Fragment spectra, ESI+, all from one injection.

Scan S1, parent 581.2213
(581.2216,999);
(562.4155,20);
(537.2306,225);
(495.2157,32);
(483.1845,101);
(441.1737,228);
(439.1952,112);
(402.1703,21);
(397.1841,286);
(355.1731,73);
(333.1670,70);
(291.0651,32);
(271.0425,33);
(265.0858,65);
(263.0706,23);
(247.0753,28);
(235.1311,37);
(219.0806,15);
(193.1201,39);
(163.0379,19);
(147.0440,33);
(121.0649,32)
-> Likely formula C26H38O13 ([M+Na]+, ion C26H38NaO13+). A better scan would help confirm this. Estimated probability 0.90. RT = 9.6 min.
Peaks:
m/z 121.0649 C8H9O+
m/z 147.0440 C9H7O2+
m/z 193.1201 C10H18NaO2+
m/z 219.0806 C16H11O+
m/z 235.1311 C12H20NaO3+
m/z 247.0753 C17H11O2+
m/z 263.0706 C17H11O3+
m/z 265.0858 C17H13O3+
m/z 271.0425 C9H12NaO8+
m/z 291.0651 C18H11O4+
m/z 333.1670 C17H26NaO5+
m/z 355.1731 C16H28NaO7+
m/z 397.1841 C18H30NaO8+ (loss of C8H8O5)
m/z 441.1737 C19H30NaO10+ (loss of C7H8O3)
m/z 537.2306 C25H38NaO11+ (loss of CO2)
m/z 581.2216 C26H38NaO13+ precursor

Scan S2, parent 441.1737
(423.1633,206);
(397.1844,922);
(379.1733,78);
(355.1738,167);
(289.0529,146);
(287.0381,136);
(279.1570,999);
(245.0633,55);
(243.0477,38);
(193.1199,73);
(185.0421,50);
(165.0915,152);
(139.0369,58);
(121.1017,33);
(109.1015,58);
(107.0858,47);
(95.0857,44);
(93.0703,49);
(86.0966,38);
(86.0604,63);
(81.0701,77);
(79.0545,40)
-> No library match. Tentative formulas, best first: C19H30NaO10+, score 0.59. If right, neutral C19H30O10, [M+Na]+. Under C19H30NaO10+: peaks explained: 423.1633 C19H28NaO9+, 397.1844 C18H30NaO8+, 379.1733 C18H28NaO7+, 355.1738 C16H28NaO7+, 289.0529 C9H14NaO9+, 287.0381 C9H12NaO9+, 279.1570 C14H24NaO4+, 245.0633 C8H14NaO7+, 193.1199 C10H18NaO2+, 185.0421 C6H10NaO5+, 165.0915 C10H13O2+, 139.0369 C5H8NaO3+, 109.1015 C8H13+, 107.0858 C8H11+, 95.0857 C7H11+, 93.0703 C7H9+, 81.0701 C6H9+. Neutral losses: H2O to 423.1633, CO2 to 397.1844, C3H2O3 to 355.1738. RT = 9.3 min

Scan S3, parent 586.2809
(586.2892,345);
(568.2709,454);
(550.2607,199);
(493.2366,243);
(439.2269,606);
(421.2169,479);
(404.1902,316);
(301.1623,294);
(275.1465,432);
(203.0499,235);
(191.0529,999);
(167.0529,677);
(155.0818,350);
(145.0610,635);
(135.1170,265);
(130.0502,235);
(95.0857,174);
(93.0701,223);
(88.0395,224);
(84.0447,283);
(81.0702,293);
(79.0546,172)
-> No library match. Tentative formulas, best first: C27H44N3O9S+, score 0.17. Neutral losses: H2O to 568.2709, 2 H2O to 550.2607. Small ions: 155.0818 C7H11N2O2+, 145.0610 C5H9N2O3+, 135.1170 C10H15+, 130.0502 C5H8NO3+, 95.0857 C7H11+, 93.0701 C7H9+, 88.0395 C3H6NO2+, 84.0447 C4H6NO+, 81.0702 C6H9+, 79.0546 C6H7+. Commonly read as 84.0447 (glutamate or glutamine fragment), though other structures fit. RT = 9.3 min

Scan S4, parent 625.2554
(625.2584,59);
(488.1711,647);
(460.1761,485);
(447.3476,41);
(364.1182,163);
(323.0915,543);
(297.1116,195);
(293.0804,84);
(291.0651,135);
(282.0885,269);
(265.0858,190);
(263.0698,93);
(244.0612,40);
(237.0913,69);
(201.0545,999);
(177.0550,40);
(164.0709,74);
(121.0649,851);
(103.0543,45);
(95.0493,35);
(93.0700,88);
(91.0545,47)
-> [M+H]+ of C36H36N2O8; a weak lead is Cannabisin D, COc1cc(C2c3cc(O)c(OC)cc3C=C(C(=O)NCCc3ccc(O)cc3)C2C(=O)NCCc2ccc(O)cc2)ccc1O or something close to it. Estimated probability 0.52. RT = 9.5 min.
Chance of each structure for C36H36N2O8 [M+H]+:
Cannabisin D, COc1cc(C2c3cc(O)c(OC)cc3C=C(C(=O)NCCc3ccc(O)cc3)C2C(=O)NCCc2ccc(O)cc2)ccc1O, p=32%
COc1cc(C2c3cc(O)c(OC)cc3C(=CC(=O)NCCc3ccc(O)cc3)C2C(=O)NCCc2ccc(O)cc2)ccc1O, p=8%
Grossamide or its isomer, COc1cc(C2Oc3c(OC)cc(C=CC(=O)NCCc4ccc(O)cc4)cc3C2C(=O)NCCc2ccc(O)cc2)ccc1O, p=6%
Heliotropamide, COc1cc(C=C2C(=O)N(CCc3ccc(O)cc3)C(c3ccc(O)c(OC)c3)C2C(=O)NCCc2ccc(O)cc2)ccc1O, p=3%
COc1cc(C=C(C(=O)NCCc2ccc(O)cc2)C(=Cc2ccc(O)c(OC)c2)C(=O)NCCc2ccc(O)cc2)ccc1O, p=3%
not listed, p=48%
Peaks:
m/z 91.0545 C7H7+
m/z 93.0700 C7H9+
m/z 103.0543 C8H7+
m/z 121.0649 C8H9O+
m/z 164.0709 C9H10NO2+
m/z 177.0550 C10H9O3+
m/z 201.0545 C12H9O3+
m/z 237.0913 C16H13O2+
m/z 263.0698 C17H11O3+
m/z 265.0858 C17H13O3+
m/z 282.0885 C17H14O4+•
m/z 291.0651 C18H11O4+
m/z 293.0804 C18H13O4+
m/z 297.1116 C18H17O4+
m/z 323.0915 C19H15O5+
m/z 364.1182 C21H18NO5+
m/z 460.1761 C27H26NO6+ (loss of C9H11NO2)
m/z 488.1711 C28H26NO7+ (loss of C8H11NO)
m/z 625.2584 C36H37N2O8+ precursor

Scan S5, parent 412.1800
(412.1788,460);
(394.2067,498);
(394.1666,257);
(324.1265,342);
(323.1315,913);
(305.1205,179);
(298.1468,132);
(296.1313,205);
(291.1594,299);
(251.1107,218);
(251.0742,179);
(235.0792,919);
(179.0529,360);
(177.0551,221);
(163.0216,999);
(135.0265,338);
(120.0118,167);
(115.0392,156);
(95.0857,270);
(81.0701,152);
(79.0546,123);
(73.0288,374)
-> Tentative composition C20H30NO6S+. Estimated probability 0.69. RT = 9.1 min.
Peaks:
m/z 73.0288 C3H5O2+
m/z 79.0546 C6H7+
m/z 81.0701 C6H9+
m/z 95.0857 C7H11+
m/z 115.0392 C5H7O3+
m/z 120.0118 C3H6NO2S+
m/z 135.0265 C8H7S+
m/z 163.0216 C9H7OS+
m/z 177.0551 C10H9O3+
m/z 179.0529 C10H11OS+
m/z 235.0792 C13H15O2S+ (loss of C7H15NO4)
m/z 251.0742 C13H15O3S+ (loss of C7H15NO3)
m/z 251.1107 C14H19O2S+ (loss of C6H11NO4)
m/z 291.1594 C17H23O4+ (loss of C3H7NO2S)
m/z 296.1313 C15H22NO3S+ (loss of C5H8O3)
m/z 298.1468 C15H24NO3S+ (loss of C5H6O3)
m/z 305.1205 C17H21O3S+ (loss of C3H9NO3)
m/z 323.1315 C17H23O4S+ (loss of C3H7NO2)
m/z 324.1265 C16H22NO4S+ (loss of C4H8O2)
m/z 412.1788 C20H30NO6S+ precursor

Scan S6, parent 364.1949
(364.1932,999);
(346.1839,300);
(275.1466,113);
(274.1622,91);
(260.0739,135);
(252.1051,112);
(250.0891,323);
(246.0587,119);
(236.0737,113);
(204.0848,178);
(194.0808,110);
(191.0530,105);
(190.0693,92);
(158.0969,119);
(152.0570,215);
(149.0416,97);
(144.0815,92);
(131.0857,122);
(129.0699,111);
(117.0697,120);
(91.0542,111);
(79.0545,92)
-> Tentative composition C20H30NO3S+. Estimated probability 0.53. RT = 9.3 min.
Peaks:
m/z 79.0545 C6H7+
m/z 91.0542 C7H7+
m/z 117.0697 C9H9+
m/z 129.0699 C10H9+
m/z 131.0857 C10H11+
m/z 144.0815 C10H10N+
m/z 149.0416 C9H9S+
m/z 158.0969 C11H12N+
m/z 190.0693 C11H12NS+ (loss of C9H18O3)
m/z 191.0530 C11H11OS+ (loss of C9H19NO2)
m/z 194.0808 C10H12NO3+ (loss of C10H18S)
m/z 204.0848 C12H14NS+ (loss of C8H16O3)
m/z 236.0737 C12H14NO2S+ (loss of C8H16O)
m/z 250.0891 C13H16NO2S+ (loss of C7H14O)
m/z 252.1051 C13H18NO2S+ (loss of C7H12O)
m/z 274.1622 C17H24NS+ (loss of C3H6O3)
m/z 275.1466 C17H23OS+ (loss of C3H7NO2)
m/z 346.1839 C20H28NO2S+ (loss of H2O)
m/z 364.1932 C20H30NO3S+ precursor

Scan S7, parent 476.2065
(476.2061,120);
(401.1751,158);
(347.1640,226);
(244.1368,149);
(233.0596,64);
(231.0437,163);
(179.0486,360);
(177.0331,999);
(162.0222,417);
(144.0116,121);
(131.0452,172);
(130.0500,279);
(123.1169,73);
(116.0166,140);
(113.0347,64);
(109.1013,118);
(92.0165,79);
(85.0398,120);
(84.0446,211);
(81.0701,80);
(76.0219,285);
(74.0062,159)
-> Likely formula C20H33N3O8S ([M+H]+, ion C20H34N3O8S+). Likely class: Carboxylic acids and derivatives. Estimated probability 0.80. RT = 9.5 min.
Chance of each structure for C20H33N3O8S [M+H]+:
CCCCCCC1OC(=O)CC1SCC(NC(=O)CCC(N)C(=O)O)C(=O)NCC(=O)O (in silico), p=9%
CCCCCC=CC(CC(=O)O)SCC(NC(=O)CCC(N)C(=O)O)C(=O)NCC(=O)O (in silico), p=4%
not listed, p=87%
Peaks:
m/z 74.0062 C2H4NS+
m/z 76.0219 C2H6NS+
m/z 81.0701 C6H9+
m/z 84.0446 C4H6NO+
m/z 85.0398 C3H5N2O+
m/z 92.0165 C2H6NOS+
m/z 109.1013 C8H13+
m/z 113.0347 C4H5N2O2+
m/z 116.0166 C4H6NOS+
m/z 123.1169 C9H15+
m/z 130.0500 C5H8NO3+
m/z 131.0452 C4H7N2O3+
m/z 144.0116 C5H6NO2S+
m/z 162.0222 C5H8NO3S+
m/z 244.1368 C12H22NO2S+
m/z 347.1640 C15H27N2O5S+ (loss of C5H7NO3)
m/z 401.1751 C18H29N2O6S+ (loss of C2H5NO2)
m/z 476.2061 C20H34N3O8S+ precursor

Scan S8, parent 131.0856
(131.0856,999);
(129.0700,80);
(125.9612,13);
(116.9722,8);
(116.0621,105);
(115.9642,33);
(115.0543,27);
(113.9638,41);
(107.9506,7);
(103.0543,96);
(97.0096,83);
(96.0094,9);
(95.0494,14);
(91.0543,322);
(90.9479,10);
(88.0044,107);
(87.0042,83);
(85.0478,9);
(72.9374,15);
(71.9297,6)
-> Tentative composition C10H11+. Estimated probability 0.70. RT = 9.5 min.
Peaks:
m/z 91.0543 C7H7+ (loss of C3H4)
m/z 103.0543 C8H7+ (loss of C2H4)
m/z 115.0543 C9H7+ (loss of CH4)
m/z 116.0621 C9H8+•
m/z 131.0856 C10H11+ precursor

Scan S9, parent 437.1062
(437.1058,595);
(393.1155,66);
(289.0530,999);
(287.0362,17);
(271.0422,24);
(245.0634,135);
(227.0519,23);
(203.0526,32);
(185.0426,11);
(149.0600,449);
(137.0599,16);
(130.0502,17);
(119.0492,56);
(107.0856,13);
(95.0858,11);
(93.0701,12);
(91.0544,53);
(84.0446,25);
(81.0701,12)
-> Likely formula C18H22O11 ([M+Na]+, ion C18H22NaO11+). A better scan would help confirm this. Estimated probability 0.72. RT = 9.4 min.
Peaks:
m/z 91.0544 C7H7+
m/z 119.0492 C8H7O+
m/z 149.0600 C9H9O2+
m/z 245.0634 C8H14NaO7+ (loss of C10H8O4)
m/z 289.0530 C9H14NaO9+ (loss of C9H8O2)
m/z 393.1155 C17H22NaO9+ (loss of CO2)
m/z 437.1058 C18H22NaO11+ precursor

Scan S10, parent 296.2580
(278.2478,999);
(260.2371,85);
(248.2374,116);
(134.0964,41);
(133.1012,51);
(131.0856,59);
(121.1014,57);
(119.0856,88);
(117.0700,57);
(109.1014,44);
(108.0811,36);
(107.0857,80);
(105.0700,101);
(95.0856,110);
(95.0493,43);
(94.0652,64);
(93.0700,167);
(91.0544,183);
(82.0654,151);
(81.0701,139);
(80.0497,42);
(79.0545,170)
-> Likely formula C18H33NO2 ([M+H]+, ion C18H34NO2+). Estimated probability 0.98. RT = 9.6 min.
Peaks:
m/z 79.0545 C6H7+
m/z 80.0497 C5H6N+
m/z 81.0701 C6H9+
m/z 82.0654 C5H8N+
m/z 91.0544 C7H7+
m/z 93.0700 C7H9+
m/z 94.0652 C6H8N+
m/z 95.0493 C6H7O+
m/z 95.0856 C7H11+
m/z 105.0700 C8H9+ (loss of C10H25NO2)
m/z 107.0857 C8H11+ (loss of C10H23NO2)
m/z 109.1014 C8H13+ (loss of C10H21NO2)
m/z 117.0700 C9H9+ (loss of C9H25NO2)
m/z 119.0856 C9H11+ (loss of C9H23NO2)
m/z 121.1014 C9H13+ (loss of C9H21NO2)
m/z 131.0856 C10H11+ (loss of C8H23NO2)
m/z 133.1012 C10H13+ (loss of C8H21NO2)
m/z 134.0964 C9H12N+ (loss of C9H22O2)
m/z 248.2374 C17H30N+ (loss of CH4O2)
m/z 260.2371 C18H30N+ (loss of 2 H2O)
m/z 278.2478 C18H32NO+ (loss of H2O)

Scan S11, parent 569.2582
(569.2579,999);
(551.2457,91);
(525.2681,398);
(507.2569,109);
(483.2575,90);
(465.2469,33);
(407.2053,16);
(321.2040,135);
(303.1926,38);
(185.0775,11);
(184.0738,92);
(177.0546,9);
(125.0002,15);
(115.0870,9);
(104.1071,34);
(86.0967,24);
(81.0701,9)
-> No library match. Tentative formulas, best first: C23H41N2O14+, score 0.13. Neutral losses: CO2 to 525.2681, C3H2O3 to 483.2575. Small ions: 104.1071 C5H14NO+, 86.0967 C5H12N+. RT = 9.1 min

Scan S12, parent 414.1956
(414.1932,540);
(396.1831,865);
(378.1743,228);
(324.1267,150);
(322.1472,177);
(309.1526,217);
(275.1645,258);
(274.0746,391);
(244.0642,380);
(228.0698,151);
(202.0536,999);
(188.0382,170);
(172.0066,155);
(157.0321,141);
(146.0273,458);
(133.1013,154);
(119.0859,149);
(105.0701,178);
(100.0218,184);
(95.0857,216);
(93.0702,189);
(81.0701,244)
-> Likely formula C20H31NO6S ([M+H]+, ion C20H32NO6S+). Estimated probability 0.75. RT = 9.1 min.
Peaks:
m/z 81.0701 C6H9+
m/z 93.0702 C7H9+
m/z 95.0857 C7H11+
m/z 100.0218 C4H6NS+
m/z 105.0701 C8H9+
m/z 119.0859 C9H11+
m/z 133.1013 C10H13+
m/z 146.0273 C5H8NO2S+
m/z 157.0321 C7H9O2S+
m/z 172.0066 C6H6NO3S+
m/z 188.0382 C7H10NO3S+
m/z 202.0536 C8H12NO3S+
m/z 228.0698 C10H14NO3S+ (loss of C10H18O3)
m/z 244.0642 C10H14NO4S+ (loss of C10H18O2)
m/z 274.0746 C11H16NO5S+ (loss of C9H16O)
m/z 275.1645 C17H23O3+ (loss of C3H9NO3S)
m/z 309.1526 C17H25O3S+ (loss of C3H7NO3)
m/z 322.1472 C17H24NO3S+ (loss of C3H8O3)
m/z 324.1267 C16H22NO4S+ (loss of C4H10O2)
m/z 378.1743 C20H28NO4S+ (loss of 2 H2O)
m/z 396.1831 C20H30NO5S+ (loss of H2O)
m/z 414.1932 C20H32NO6S+ precursor

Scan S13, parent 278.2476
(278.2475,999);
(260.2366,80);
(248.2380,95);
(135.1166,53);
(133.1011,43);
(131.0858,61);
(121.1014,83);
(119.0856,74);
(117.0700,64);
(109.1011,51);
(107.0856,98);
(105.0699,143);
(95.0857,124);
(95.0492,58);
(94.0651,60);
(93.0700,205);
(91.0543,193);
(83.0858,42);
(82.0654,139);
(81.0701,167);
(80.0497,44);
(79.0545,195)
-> Tentative composition C18H32NO+. Estimated probability 0.89. RT = 9.6 min.
Peaks:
m/z 79.0545 C6H7+ (loss of C12H25NO)
m/z 80.0497 C5H6N+ (loss of C13H26O)
m/z 81.0701 C6H9+ (loss of C12H23NO)
m/z 82.0654 C5H8N+ (loss of C13H24O)
m/z 83.0858 C6H11+ (loss of C12H21NO)
m/z 91.0543 C7H7+ (loss of C11H25NO)
m/z 93.0700 C7H9+ (loss of C11H23NO)
m/z 94.0651 C6H8N+ (loss of C12H24O)
m/z 95.0492 C6H7O+ (loss of C12H25N)
m/z 95.0857 C7H11+ (loss of C11H21NO)
m/z 105.0699 C8H9+ (loss of C10H23NO)
m/z 107.0856 C8H11+ (loss of C10H21NO)
m/z 109.1011 C8H13+ (loss of C10H19NO)
m/z 117.0700 C9H9+ (loss of C9H23NO)
m/z 119.0856 C9H11+ (loss of C9H21NO)
m/z 121.1014 C9H13+ (loss of C9H19NO)
m/z 131.0858 C10H11+ (loss of C8H21NO)
m/z 133.1011 C10H13+ (loss of C8H19NO)
m/z 135.1166 C10H15+ (loss of C8H17NO)
m/z 248.2380 C17H30N+ (loss of CH2O)
m/z 260.2366 C18H30N+ (loss of H2O)
m/z 278.2475 C18H32NO+ precursor

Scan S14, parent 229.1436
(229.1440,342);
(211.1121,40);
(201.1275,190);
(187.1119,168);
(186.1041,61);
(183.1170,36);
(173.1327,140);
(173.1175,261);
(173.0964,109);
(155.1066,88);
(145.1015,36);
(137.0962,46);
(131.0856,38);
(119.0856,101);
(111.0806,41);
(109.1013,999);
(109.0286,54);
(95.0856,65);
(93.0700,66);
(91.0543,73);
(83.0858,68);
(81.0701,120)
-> Likely formula C12H20O4 ([M+H]+, ion C12H21O4+). Estimated probability 0.85. RT = 9.5 min.
Peaks:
m/z 81.0701 C6H9+ (loss of C6H12O4)
m/z 83.0858 C6H11+ (loss of C6H10O4)
m/z 91.0543 C7H7+ (loss of C5H14O4)
m/z 93.0700 C7H9+ (loss of C5H12O4)
m/z 95.0856 C7H11+ (loss of C5H10O4)
m/z 109.0286 C6H5O2+ (loss of C6H16O2)
m/z 109.1013 C8H13+ (loss of C4H8O4)
m/z 111.0806 C7H11O+ (loss of C5H10O3)
m/z 119.0856 C9H11+ (loss of C3H10O4)
m/z 137.0962 C9H13O+ (loss of C3H8O3)
m/z 155.1066 C9H15O2+ (loss of C3H6O2)
m/z 173.1175 C9H17O3+ (loss of C3H4O)
m/z 229.1440 C12H21O4+ precursor

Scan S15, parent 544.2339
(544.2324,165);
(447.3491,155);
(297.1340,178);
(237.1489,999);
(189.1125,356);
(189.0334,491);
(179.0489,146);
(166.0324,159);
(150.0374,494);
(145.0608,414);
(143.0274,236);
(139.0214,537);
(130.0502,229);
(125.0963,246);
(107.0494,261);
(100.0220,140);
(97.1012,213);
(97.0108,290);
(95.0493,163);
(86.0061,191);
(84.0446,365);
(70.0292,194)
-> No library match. No formula scored well. Small ions: 145.0608 C5H9N2O3+, 130.0502 C5H8NO3+, 125.0963 C8H13O+, 107.0494 C7H7O+, 97.1012 C7H13+, 95.0493 C6H7O+, 84.0446 C4H6NO+, 70.0292 C3H4NO+. Commonly read as 84.0446 (glutamate or glutamine fragment), though other structures fit. RT = 9.1 min

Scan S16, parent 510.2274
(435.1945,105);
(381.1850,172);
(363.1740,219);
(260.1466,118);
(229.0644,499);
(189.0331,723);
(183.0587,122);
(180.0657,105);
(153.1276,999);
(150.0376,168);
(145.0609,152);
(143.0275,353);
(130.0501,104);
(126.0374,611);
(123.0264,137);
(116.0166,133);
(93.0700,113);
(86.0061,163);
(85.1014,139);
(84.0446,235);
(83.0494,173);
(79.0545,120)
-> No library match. Tentative formulas, best first: C24H36N3O7S+, score 0.13. Neutral losses: C2H5NO2 to 435.1945, C5H7NO3 to 381.1850. Small ions: 153.1276 C10H17O+, 145.0609 C5H9N2O3+, 130.0501 C5H8NO3+, 93.0700 C7H9+, 85.1014 C6H13+, 84.0446 C4H6NO+, 83.0494 C5H7O+, 79.0545 C6H7+. Commonly read as 84.0446 (glutamate or glutamine fragment), though other structures fit. RT = 9.4 min

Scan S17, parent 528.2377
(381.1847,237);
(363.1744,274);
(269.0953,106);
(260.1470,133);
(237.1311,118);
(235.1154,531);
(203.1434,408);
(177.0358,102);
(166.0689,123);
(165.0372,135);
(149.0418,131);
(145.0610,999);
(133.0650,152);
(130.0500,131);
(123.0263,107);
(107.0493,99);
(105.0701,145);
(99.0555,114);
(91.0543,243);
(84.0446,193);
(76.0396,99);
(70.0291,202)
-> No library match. Tentative formulas, best first: C24H38N3O8S+, score 0.12. Small ions: 145.0610 C5H9N2O3+, 130.0500 C5H8NO3+, 107.0493 C7H7O+, 105.0701 C8H9+, 99.0555 C4H7N2O+, 91.0543 C7H7+, 84.0446 C4H6NO+, 76.0396 C2H6NO2+, 70.0291 C3H4NO+. Commonly read as 91.0543 (benzyl or tropylium), 84.0446 (glutamate or glutamine fragment), though other structures fit. RT = 9.6 min

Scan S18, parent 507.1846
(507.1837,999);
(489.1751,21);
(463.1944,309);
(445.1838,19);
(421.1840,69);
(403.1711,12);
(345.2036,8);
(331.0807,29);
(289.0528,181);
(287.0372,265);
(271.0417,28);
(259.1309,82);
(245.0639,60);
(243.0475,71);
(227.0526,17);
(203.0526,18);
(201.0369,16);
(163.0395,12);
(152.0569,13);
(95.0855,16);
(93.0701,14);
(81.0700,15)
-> Likely formula C23H32O11 ([M+Na]+, ion C23H32NaO11+). Estimated probability 0.77. RT = 9.5 min.
Peaks:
m/z 81.0700 C6H9+
m/z 93.0701 C7H9+
m/z 95.0855 C7H11+
m/z 201.0369 C6H10NaO6+
m/z 203.0526 C6H12NaO6+
m/z 227.0526 C8H12NaO6+
m/z 243.0475 C8H12NaO7+
m/z 245.0639 C8H14NaO7+
m/z 259.1309 C14H20NaO3+
m/z 271.0417 C9H12NaO8+
m/z 287.0372 C9H12NaO9+
m/z 289.0528 C9H14NaO9+
m/z 331.0807 C15H16NaO7+ (loss of C8H16O4)
m/z 421.1840 C20H30NaO8+ (loss of C3H2O3)
m/z 445.1838 C22H30NaO8+ (loss of CH2O3)
m/z 463.1944 C22H32NaO9+ (loss of CO2)
m/z 489.1751 C23H30NaO10+ (loss of H2O)
m/z 507.1837 C23H32NaO11+ precursor

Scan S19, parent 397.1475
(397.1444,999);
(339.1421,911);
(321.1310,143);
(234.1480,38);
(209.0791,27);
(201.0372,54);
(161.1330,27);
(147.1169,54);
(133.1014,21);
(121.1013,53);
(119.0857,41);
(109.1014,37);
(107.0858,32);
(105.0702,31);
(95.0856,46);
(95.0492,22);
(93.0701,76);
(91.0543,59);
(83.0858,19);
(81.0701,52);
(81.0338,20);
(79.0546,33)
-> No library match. Tentative formulas, best first: C23H25O4S+, score 0.40; C17H26NaO9+, score 0.12. Small ions: 147.1169 C11H15+, 121.1013 C9H13+, 95.0856 C7H11+, 93.0701 C7H9+, 91.0543 C7H7+, 81.0701 C6H9+. RT = 9.4 min

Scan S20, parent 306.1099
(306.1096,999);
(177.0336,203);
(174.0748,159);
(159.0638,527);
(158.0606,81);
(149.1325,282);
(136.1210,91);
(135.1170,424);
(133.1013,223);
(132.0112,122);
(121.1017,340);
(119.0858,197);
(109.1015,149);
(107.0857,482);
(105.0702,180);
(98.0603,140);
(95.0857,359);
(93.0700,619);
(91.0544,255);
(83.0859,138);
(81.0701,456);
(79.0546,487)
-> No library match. No formula scored well. Small ions: 149.1325 C11H17+, 135.1170 C10H15+, 133.1013 C10H13+, 121.1017 C9H13+, 119.0858 C9H11+, 109.1015 C8H13+, 107.0857 C8H11+, 105.0702 C8H9+, 98.0603 C5H8NO+, 95.0857 C7H11+, 93.0700 C7H9+, 91.0544 C7H7+, 83.0859 C6H11+, 81.0701 C6H9+, 79.0546 C6H7+. Commonly read as 91.0544 (benzyl or tropylium), though other structures fit. RT = 9.3 min

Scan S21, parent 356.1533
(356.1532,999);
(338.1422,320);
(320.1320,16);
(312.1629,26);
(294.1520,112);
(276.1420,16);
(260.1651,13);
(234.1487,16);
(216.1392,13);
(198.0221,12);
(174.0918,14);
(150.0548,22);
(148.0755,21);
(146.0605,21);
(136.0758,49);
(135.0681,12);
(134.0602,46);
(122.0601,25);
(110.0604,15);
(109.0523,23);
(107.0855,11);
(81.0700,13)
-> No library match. Tentative formulas, best first: C17H26NO5S+, score 0.89. If right, neutral C17H25NO5S, [M+H]+. Under C17H26NO5S+: fragments: 338.1422 C17H24NO4S+, 320.1320 C17H22NO3S+, 312.1629 C16H26NO3S+, 294.1520 C16H24NO2S+, 276.1420 C16H22NOS+, 260.1651 C16H22NO2+, 234.1487 C14H20NO2+, 216.1392 C14H18NO+, 174.0918 C11H12NO+, 150.0548 C8H8NO2+, 148.0755 C9H10NO+, 146.0605 C9H8NO+, 136.0758 C8H10NO+, 134.0602 C8H8NO+, 122.0601 C7H8NO+, 110.0604 C6H8NO+, 81.0700 C6H9+. Neutral losses: H2O to 338.1422. RT = 9.5 min

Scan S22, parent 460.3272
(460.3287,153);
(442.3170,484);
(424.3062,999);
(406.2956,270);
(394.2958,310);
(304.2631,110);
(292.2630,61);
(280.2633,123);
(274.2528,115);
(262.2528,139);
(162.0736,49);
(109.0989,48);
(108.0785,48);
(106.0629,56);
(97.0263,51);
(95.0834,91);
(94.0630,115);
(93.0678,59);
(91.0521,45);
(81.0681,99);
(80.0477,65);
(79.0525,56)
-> Likely formula C24H45NO7 ([M+H]+, ion C24H46NO7+). Estimated probability 0.70. RT = 9.6 min.
Peaks:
m/z 262.2528 C18H32N+ (loss of C6H14O7)
m/z 280.2633 C18H34NO+ (loss of C6H12O6)
m/z 292.2630 C19H34NO+ (loss of C5H12O6)
m/z 394.2958 C23H40NO4+ (loss of CH6O3)
m/z 406.2956 C24H40NO4+ (loss of 3 H2O)
m/z 424.3062 C24H42NO5+ (loss of 2 H2O)
m/z 442.3170 C24H44NO6+ (loss of H2O)
m/z 460.3287 C24H46NO7+ precursor

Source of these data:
Organism: Solanum lycopersicum
Mass spectrometer: Q Exactive
Study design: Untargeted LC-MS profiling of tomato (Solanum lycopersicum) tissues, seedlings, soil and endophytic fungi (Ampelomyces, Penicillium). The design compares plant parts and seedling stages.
Material: Mesocarp
Extract: methanol-water (1:1)
Method: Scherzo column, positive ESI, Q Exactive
Data set: Tomato Endophyte Positive Mode
